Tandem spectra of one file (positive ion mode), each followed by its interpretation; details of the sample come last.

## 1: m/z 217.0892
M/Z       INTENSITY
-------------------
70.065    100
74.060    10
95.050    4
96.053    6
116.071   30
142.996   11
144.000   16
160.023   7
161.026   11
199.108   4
No confident match or formula. The spectrum may be mixed. Observed at 8.3 min. CE 30.

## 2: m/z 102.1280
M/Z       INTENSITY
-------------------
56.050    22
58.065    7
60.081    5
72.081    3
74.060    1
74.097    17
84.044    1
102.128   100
Ion formula C6H16N+; adduct and structure open. Class: Organonitrogen compounds. (p = 1.00). Observed at 8.4 min. CE 30.
Peak assignments: 102.128: C6H16N+ precursor; 74.097: C4H12N+; 72.081: C4H10N+; 60.081: C3H10N+; 58.065: C3H8N+

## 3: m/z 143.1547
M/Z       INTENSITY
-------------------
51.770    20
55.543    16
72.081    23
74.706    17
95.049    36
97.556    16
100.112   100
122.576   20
Ion formula C8H19N2+; adduct and structure open. Much of the strong signal is not assigned to this ion. Observed at 8.3 min. CE 30.

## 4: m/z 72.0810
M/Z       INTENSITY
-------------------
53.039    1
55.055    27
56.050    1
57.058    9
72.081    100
Ion formula C4H10N+; adduct and structure open. Possibly formed in the source. (p = 1.00). Observed at 8.3 min. CE 30.
Peak assignments: 72.081: C4H10N+ precursor; 55.055: C4H7+

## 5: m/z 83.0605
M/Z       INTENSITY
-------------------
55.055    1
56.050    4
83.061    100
C4H7N2+; most likely C4H6N2 as [M+H]+. No structure assigned. Class: Azoles. (p = 0.97). Observed at 8.3 min. CE 30.
Peak assignments: 83.061: C4H7N2+ precursor; 56.050: C3H6N+
Candidates for C4H6N2 [M+H]+, with the chance of each: Fomepizole, Cc1cn[nH]c1 16%; 4-methylimidazole, Cc1cnc[nH]1 6%; N-methylpyrazole, Cn1cccn1 3%; not listed 75%

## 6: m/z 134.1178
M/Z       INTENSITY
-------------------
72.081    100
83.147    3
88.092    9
C6H16NO2+; most likely C6H15NO2 as [M+H]+. No structure assigned. (p = 0.85). Observed at 8.4 min. CE 30.
Peak assignments: 72.081: C4H10N+

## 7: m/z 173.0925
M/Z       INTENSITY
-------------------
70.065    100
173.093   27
C7H13N2O3+; most likely C7H12N2O3 as [M+H]+. No structure assigned. Class: Carboxylic acids and derivatives. (p = 0.77). Observed at 8.4 min. CE 30.
Peak assignments: 173.093: C7H13N2O3+ precursor; 70.065: C4H8N+
Candidates for C7H12N2O3 [M+H]+, with the chance of each: Glycyl-L-proline, NCC(=O)N1CCCC1C(=O)O 7%; H-pro-gly-oh, O=C(O)CNC(=O)C1CCCN1 4%; not listed 89%

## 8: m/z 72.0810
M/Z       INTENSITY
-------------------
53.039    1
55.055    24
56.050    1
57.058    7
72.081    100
Ion formula C4H10N+; adduct and structure open. Possibly formed in the source. (p = 1.00). Observed at 8.4 min. CE 30.
Peak assignments: 72.081: C4H10N+ precursor; 55.055: C4H7+

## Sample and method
MS platform: Thermo Q Exactive Plus Orbitrap
Method: HILIC, positive mode
Run type: pooled QC
Sample: material: Jejunum
Dataset: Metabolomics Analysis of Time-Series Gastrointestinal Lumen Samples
